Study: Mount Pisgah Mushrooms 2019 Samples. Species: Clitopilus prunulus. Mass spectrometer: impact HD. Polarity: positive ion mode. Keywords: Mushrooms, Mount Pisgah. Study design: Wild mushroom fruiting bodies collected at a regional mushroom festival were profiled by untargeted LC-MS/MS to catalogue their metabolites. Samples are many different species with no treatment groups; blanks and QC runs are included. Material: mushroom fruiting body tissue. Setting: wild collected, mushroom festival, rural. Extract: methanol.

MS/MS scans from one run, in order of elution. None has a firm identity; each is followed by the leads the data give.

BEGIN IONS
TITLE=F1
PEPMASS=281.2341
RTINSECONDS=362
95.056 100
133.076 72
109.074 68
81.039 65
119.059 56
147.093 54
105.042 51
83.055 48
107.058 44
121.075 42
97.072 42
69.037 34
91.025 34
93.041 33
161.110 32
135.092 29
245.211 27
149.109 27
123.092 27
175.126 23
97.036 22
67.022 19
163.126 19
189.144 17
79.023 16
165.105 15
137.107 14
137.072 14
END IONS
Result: Low-mass fragments fit 137.107 C8H13N2+, 123.092 C7H11N2+, 121.075 C7H9N2+. Formula: undetermined. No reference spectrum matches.

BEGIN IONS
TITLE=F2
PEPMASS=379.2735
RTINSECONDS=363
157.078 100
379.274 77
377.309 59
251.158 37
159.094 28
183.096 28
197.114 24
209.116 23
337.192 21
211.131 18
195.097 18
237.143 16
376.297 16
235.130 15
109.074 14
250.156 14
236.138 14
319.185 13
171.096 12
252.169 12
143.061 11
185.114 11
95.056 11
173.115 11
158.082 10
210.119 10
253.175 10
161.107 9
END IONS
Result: Low-mass fragments fit 161.107 C10H13N2+. Formula: undetermined. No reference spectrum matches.

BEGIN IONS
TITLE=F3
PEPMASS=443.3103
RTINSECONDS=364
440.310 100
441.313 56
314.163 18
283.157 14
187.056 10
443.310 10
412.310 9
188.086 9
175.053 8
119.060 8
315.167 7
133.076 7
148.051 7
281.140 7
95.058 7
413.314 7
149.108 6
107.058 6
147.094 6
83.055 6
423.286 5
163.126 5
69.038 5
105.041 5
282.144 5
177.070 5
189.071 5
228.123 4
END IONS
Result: Low-mass fragments fit 149.108 C9H13N2+, 133.076 C8H9N2+, 119.060 C7H7N2+. Formula: undetermined. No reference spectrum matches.
